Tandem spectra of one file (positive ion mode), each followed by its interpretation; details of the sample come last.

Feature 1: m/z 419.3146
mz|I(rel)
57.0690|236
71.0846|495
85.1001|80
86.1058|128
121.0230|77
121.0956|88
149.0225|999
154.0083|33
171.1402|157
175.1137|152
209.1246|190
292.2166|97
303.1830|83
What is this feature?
Ion C26H43O4+, likely [M+H]+ of C26H42O4; structure open. Class: Benzene and substituted derivatives. A better scan would help confirm this. Estimated probability 0.78. Retention 753 s.
Annotated peaks: 57.0690: C4H9+; 71.0846: C5H11+; 149.0225: C8H5O3+
Candidates for C26H42O4 [M+H]+, with the chance of each: Diisononyl phthalate, CC(C)CCCCCCOC(=O)c1ccccc1C(=O)OCCCCCCC(C)C, p=0.30; 2-octadecoxycarbonylbenzoic acid, CCCCCCCCCCCCCCCCCCOC(=O)c1ccccc1C(=O)O, p=0.05; Octyl decyl phthalate, CCCCCCCCCCOC(=O)c1ccccc1C(=O)OCCCCCCCC, p=0.04; Dinonyl phthalate, CCCCCCCCCOC(=O)c1ccccc1C(=O)OCCCCCCCCC, p=0.03; not listed, p=0.58

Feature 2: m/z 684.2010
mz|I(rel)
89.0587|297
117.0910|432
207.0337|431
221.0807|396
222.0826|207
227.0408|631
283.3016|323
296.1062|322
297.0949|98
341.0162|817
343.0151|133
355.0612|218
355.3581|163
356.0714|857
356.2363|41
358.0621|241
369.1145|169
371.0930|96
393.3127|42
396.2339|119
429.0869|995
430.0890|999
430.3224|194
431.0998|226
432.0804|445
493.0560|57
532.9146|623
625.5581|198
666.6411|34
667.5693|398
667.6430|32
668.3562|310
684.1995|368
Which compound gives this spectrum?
Reads as siloxane background ion. A better scan would help confirm this. Estimated probability 0.93. Retention 755 s.

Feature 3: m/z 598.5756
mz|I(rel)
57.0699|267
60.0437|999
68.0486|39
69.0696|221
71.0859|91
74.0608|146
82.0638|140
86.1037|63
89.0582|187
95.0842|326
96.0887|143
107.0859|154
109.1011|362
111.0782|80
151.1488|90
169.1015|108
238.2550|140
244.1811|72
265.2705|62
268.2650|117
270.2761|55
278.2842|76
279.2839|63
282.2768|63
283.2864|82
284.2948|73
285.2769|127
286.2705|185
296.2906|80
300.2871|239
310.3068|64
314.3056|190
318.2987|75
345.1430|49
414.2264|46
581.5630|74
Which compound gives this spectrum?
Probably Cer 37:0;O3, C37H75NO4, as [M+H]+. Estimated probability 0.74. Retention 755 s.
Annotated peaks: 57.0699: C4H9+; 60.0437: C2H6NO+; 69.0696: C5H9+; 71.0859: C5H11+; 74.0608: C3H8NO+; 107.0859: C8H11+; 109.1011: C8H13+; 151.1488: C11H19+; 278.2842: C19H36N+; 284.2948: C18H38NO+; 314.3056: C19H40NO2+; 318.2987: C18H40NO3+

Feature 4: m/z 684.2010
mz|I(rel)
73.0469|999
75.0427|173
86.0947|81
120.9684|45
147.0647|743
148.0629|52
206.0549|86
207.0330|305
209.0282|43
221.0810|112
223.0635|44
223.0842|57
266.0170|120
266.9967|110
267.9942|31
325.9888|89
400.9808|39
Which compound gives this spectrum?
Reads as siloxane background ion. Estimated probability 0.95. Retention 754 s.

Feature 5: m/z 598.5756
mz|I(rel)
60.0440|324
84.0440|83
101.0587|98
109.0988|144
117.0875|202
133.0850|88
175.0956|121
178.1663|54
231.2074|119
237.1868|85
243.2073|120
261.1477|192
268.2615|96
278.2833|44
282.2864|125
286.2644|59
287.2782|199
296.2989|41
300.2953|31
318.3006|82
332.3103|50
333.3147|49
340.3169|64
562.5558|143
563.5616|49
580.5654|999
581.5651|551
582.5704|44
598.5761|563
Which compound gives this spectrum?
Ion C37H76NO4+, likely [M+H]+ of C37H75NO4; structure open. Retention 754 s.

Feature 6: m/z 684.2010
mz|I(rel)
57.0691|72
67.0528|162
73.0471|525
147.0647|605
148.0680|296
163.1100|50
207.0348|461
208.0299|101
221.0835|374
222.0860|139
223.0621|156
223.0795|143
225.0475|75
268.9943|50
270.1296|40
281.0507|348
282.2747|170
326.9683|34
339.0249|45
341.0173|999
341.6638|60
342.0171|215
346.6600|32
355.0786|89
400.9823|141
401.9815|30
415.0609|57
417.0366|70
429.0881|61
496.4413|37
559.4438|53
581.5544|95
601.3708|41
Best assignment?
Reads as siloxane background ion. Estimated probability 0.95. Retention 755 s.

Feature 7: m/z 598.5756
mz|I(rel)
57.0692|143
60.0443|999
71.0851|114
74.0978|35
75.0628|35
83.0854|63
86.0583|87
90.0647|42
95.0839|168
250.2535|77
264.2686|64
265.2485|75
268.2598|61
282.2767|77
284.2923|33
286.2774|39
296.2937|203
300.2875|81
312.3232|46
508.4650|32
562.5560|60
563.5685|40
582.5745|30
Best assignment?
Ion C37H76NO4+, likely [M+H]+ of C37H75NO4; structure open. Estimated probability 0.95. Retention 756 s.
Annotated peaks: 57.0692: C4H9+; 60.0443: C2H6NO+; 71.0851: C5H11+; 83.0854: C6H11+; 250.2535: C17H32N+; 264.2686: C18H34N+; 296.2937: C19H38NO+; 562.5560: C37H72NO2+

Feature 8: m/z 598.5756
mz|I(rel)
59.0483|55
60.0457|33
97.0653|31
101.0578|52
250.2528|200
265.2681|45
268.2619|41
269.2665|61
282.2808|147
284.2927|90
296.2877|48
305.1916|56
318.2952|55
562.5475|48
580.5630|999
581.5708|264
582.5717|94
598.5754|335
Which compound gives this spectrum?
Tentatively the lipid Cer 37:0;O3 (C37H75NO4, [M+H]+). Estimated probability 0.57. Retention 756 s.
Annotated peaks: 59.0483: C3H7O+; 250.2528: C17H32N+; 268.2619: C17H34NO+; 580.5630: C37H74NO3+; 598.5754: precursor

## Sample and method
Source: Tunicata
Acquired on: 6545 Q-TOF LC/MS
Study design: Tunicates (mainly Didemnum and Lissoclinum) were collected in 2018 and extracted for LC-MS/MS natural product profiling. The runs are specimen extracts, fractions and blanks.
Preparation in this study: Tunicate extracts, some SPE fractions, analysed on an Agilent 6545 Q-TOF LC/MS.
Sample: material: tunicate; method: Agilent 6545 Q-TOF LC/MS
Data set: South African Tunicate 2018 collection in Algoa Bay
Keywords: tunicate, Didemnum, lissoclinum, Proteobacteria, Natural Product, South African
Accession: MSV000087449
